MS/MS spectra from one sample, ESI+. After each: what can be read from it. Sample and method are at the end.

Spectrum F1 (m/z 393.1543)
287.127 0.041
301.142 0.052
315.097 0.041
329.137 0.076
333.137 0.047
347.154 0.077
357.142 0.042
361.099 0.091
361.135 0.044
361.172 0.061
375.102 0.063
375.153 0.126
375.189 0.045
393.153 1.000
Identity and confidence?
Likely formula C20H24O8 ([M+H]+, ion C20H25O8+). Eluted at 4.4 min.

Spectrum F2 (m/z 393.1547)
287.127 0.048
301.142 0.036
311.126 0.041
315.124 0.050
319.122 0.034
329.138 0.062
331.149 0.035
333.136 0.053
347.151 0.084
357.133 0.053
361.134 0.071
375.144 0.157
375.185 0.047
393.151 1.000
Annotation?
Likely formula C20H24O8 ([M+H]+, ion C20H25O8+). Eluted at 4.5 min.
Annotated peaks: 393.151 = precursor; 375.144 = C20H23O7+; 329.138 = C19H21O5+; 311.126 = C19H19O4+; 301.142 = C18H21O4+; 287.127 = C17H19O4+

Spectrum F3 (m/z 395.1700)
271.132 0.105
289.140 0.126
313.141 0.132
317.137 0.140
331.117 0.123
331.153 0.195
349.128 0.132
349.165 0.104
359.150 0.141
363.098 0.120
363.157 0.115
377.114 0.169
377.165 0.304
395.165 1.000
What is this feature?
Likely formula C20H26O8 ([M+H]+, ion C20H27O8+). Eluted at 4.5 min.

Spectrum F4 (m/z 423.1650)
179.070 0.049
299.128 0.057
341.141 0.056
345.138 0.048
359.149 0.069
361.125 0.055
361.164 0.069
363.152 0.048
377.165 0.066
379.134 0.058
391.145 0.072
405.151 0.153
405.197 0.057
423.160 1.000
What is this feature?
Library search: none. No formula scored well. Eluted at 4.5 min.

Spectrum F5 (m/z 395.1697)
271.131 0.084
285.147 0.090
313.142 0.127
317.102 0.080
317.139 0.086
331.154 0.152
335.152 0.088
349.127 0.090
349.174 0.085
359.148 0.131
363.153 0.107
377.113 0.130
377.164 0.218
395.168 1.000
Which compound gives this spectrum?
Likely formula C20H26O8 ([M+H]+, ion C20H27O8+). Eluted at 4.6 min.

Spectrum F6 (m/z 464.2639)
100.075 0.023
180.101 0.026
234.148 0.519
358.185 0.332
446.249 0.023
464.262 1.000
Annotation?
Best ion formula, uncertain: C25H38NO7+. Eluted at 4.7 min.
Annotated peaks: 464.262 = precursor; 358.185 = C17H28NO7+; 234.148 = C14H20NO2+; 180.101 = C10H14NO2+; 100.075 = C5H10NO+

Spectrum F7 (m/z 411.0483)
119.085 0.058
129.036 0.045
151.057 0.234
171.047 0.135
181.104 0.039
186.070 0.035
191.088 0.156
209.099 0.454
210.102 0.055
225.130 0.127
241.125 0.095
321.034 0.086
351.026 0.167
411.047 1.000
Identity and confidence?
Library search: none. Formula candidates: C16H20BrN4O2S+, score 0.75. The first would be C16H19BrN4O2S as [M+H]+. Assuming C16H20BrN4O2S+: main product ions: 351.026 C14H16BrN4S+, 321.034 C13H14BrN4O+, 209.099 C12H17OS+, 191.088 C12H15S+, 181.104 C11H17S+, 171.047 C8H11O2S+, 151.057 C9H11S+, 129.036 C6H9OS+, 119.085 C9H11+. Losses from the precursor: C2H4O2 to 351.026. Eluted at 4.7 min.

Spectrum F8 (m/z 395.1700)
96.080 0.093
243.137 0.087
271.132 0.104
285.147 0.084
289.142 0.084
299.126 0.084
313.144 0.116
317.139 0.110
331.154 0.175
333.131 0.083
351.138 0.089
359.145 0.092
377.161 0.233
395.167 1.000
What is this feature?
The ion is C20H27O8+. A better scan would help confirm this. Eluted at 4.7 min.

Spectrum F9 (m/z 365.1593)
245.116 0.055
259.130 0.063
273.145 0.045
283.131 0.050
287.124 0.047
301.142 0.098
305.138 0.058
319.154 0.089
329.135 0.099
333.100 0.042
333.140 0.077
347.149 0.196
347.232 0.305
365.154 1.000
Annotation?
Likely formula C19H24O7 ([M+H]+, ion C19H25O7+). Eluted at 4.8 min.

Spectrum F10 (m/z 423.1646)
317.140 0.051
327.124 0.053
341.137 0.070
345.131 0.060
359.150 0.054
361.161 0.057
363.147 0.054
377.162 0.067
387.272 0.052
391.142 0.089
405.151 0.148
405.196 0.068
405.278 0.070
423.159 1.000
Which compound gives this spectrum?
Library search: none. No formula scored well. Eluted at 4.8 min.

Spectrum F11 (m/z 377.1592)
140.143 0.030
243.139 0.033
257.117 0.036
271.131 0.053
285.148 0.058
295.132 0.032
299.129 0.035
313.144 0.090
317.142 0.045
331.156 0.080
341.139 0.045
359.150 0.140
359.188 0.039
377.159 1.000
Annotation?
The ion is C20H25O7+. A better scan would help confirm this. Eluted at 4.8 min.

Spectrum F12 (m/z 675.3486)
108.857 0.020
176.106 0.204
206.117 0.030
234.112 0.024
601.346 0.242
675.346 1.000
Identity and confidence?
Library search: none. Formula candidates: C35H51N2O11+, score 0.20. Losses from the precursor: C2H2O3 to 601.346. Eluted at 4.9 min.

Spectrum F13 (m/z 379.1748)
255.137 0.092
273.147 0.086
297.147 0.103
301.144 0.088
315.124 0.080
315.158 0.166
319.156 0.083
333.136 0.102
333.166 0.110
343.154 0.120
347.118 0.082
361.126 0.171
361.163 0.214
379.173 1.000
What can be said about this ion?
Likely formula C20H26O7 ([M+H]+, ion C20H27O7+). A better scan would help confirm this. Eluted at 4.9 min.
Annotated peaks: 379.173 = precursor; 361.163 = C20H25O6+; 343.154 = C20H23O5+; 315.158 = C19H23O4+; 297.147 = C19H21O3+; 273.147 = C17H21O3+; 255.137 = C17H19O2+

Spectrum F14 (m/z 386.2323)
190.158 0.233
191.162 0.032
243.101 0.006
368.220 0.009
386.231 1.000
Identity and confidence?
Best ion formula, uncertain: C23H32NO4+. Eluted at 5.0 min.
Annotated peaks: 386.231 = precursor; 368.220 = C23H30NO3+; 190.158 = C13H20N+

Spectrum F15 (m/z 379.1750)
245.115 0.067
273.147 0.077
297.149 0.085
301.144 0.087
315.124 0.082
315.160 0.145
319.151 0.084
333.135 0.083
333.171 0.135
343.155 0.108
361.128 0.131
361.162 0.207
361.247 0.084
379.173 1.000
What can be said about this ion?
The ion is C20H27O7+. A better scan would help confirm this. Eluted at 5.0 min.

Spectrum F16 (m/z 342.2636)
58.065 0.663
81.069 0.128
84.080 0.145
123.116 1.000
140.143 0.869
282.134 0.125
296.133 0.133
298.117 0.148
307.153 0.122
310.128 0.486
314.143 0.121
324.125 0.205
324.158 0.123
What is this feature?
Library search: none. Formula candidates: C19H36NO4+, score 0.62. Assuming C19H36NO4+: main product ions: 140.143 C9H18N+, 123.116 C9H15+, 84.080 C5H10N+, 81.069 C6H9+, 58.065 C3H8N+. Eluted at 5.1 min.

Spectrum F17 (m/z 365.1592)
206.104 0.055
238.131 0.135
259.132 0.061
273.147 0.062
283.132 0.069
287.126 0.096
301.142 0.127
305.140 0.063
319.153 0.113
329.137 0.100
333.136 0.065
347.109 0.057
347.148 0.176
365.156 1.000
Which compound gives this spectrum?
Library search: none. No formula scored well. Losses from the precursor: H2O to 347.148, 2 H2O to 329.137, CH2O2 to 319.153, CH2O2 + H2O to 301.142. Eluted at 5.1 min.

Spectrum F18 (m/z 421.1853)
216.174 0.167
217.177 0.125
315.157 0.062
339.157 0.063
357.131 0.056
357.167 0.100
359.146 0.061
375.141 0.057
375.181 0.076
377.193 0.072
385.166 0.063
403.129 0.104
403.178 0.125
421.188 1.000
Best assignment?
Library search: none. No formula scored well. Losses from the precursor: CO2 to 377.193, C2H6O to 375.141, CH2O2 + H2O to 357.167. Eluted at 5.1 min.

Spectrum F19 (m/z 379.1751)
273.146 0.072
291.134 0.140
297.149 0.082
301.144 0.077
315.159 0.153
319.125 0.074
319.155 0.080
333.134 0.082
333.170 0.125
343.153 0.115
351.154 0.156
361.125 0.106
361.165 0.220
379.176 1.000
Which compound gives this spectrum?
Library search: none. No formula scored well. Losses from the precursor: 2 H2O to 343.153, CH2O2 + H2O to 315.159. Eluted at 5.2 min.

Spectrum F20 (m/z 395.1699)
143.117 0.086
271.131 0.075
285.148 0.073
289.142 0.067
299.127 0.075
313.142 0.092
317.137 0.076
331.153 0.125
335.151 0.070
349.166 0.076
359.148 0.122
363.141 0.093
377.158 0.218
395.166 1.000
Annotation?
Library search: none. Formula candidates: C20H27O8+, score 0.89. The first would be C20H26O8 as [M+H]+. Assuming C20H27O8+: fragments: 377.158 C20H25O7+, 359.148 C20H23O6+, 331.153 C19H23O5+, 317.137 C18H21O5+, 313.142 C19H21O4+, 299.127 C18H19O4+, 289.142 C17H21O4+, 285.148 C18H21O3+, 271.131 C17H19O3+. Losses from the precursor: H2O to 377.158, 2 H2O to 359.148, CH2O2 + H2O to 331.153. Eluted at 5.2 min.

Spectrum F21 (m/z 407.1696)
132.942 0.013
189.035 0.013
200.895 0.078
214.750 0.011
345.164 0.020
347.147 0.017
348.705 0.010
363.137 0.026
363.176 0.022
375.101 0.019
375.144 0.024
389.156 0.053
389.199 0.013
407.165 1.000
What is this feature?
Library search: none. No formula scored well. Losses from the precursor: C2H4O2 to 347.147. Eluted at 5.4 min.

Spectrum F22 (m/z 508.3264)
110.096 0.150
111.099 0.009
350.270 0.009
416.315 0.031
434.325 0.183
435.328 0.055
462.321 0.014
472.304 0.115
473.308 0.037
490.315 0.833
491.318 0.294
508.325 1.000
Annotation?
Likely formula C28H45NO7 ([M+H]+, ion C28H46NO7+). Eluted at 5.4 min.
Annotated peaks: 508.325 = precursor; 490.315 = C28H44NO6+; 472.304 = C28H42NO5+; 434.325 = C26H44NO4+; 110.096 = C7H12N+

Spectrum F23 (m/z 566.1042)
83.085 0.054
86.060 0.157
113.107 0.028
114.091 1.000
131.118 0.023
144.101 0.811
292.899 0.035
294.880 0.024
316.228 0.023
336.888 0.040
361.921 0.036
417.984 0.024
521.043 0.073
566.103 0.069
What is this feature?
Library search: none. No formula scored well. Small ions: 144.101 C7H14NO2+, 114.091 C6H12NO+, 86.060 C4H8NO+, 83.085 C6H11+. Eluted at 5.5 min.

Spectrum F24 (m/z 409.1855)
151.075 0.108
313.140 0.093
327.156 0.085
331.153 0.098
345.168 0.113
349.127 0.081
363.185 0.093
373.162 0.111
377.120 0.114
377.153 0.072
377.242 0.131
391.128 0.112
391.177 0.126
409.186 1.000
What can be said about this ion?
Likely formula C21H28O8 ([M+H]+, ion C21H29O8+). Eluted at 5.6 min.

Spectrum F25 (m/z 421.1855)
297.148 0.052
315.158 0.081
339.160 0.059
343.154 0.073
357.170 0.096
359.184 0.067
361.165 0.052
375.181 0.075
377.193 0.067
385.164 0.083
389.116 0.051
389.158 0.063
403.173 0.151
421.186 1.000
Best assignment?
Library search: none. No formula scored well. Losses from the precursor: H2O to 403.173, CH4O to 389.158, 2 H2O to 385.164. Eluted at 5.6 min.

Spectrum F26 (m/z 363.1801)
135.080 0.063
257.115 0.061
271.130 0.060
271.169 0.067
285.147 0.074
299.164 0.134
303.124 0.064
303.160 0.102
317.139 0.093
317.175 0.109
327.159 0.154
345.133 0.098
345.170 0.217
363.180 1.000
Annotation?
Likely formula C20H26O6 ([M+H]+, ion C20H27O6+). Eluted at 5.7 min.

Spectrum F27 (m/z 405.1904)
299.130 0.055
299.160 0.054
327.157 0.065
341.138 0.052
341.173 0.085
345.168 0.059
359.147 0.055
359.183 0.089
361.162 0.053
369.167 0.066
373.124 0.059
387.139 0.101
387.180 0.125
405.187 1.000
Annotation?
Likely formula C22H28O7 ([M+H]+, ion C22H29O7+). Likely class: Prenol lipids. Eluted at 5.7 min.
Annotated peaks: 405.187 = precursor; 361.162 = C20H25O6+; 359.147 = C20H23O6+; 345.168 = C20H25O5+; 341.173 = C21H25O4+; 341.138 = C20H21O5+

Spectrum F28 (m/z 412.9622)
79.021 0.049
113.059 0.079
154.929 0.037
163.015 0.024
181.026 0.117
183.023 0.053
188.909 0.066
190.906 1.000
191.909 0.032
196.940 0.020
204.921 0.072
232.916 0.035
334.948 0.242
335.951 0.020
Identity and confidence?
Likely inorganic or metal-containing ion. Eluted at 5.7 min.

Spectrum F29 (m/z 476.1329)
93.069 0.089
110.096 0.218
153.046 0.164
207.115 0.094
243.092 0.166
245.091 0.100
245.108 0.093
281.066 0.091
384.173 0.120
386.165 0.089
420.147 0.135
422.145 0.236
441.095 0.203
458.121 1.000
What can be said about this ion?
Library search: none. No formula scored well. Losses from the precursor: H2O to 458.121, H2O + NH3 to 441.095. Small ions: 110.096 C7H12N+. Eluted at 5.7 min.

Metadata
Source given for the study: environmental samples
MS platform: LTQ Orbitrap Elite
Setting: surf zone
Method: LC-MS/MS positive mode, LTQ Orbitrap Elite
Site: Imperial Beach
Extract: PPL solid-phase extraction
Latitude and longitude as deposited: 32.58 N, 117.13 W
Material: seawater or river water
Study: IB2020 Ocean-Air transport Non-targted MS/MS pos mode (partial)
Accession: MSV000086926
